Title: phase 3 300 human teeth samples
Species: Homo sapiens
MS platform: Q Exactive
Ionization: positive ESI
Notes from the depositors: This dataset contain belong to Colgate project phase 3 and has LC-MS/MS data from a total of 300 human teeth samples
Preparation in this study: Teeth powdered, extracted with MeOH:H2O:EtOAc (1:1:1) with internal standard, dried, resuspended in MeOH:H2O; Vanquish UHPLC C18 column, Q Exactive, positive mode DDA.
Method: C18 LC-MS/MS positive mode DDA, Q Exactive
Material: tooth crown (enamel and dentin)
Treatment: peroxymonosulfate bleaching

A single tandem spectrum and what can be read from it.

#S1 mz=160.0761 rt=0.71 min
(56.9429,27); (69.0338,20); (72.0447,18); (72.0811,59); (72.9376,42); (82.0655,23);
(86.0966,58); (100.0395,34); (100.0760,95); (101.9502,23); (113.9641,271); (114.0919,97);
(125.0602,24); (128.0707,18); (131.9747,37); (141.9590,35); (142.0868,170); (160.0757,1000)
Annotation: Ion formula probably C10H10NO+. Another ion of the same compound would help confirm this.
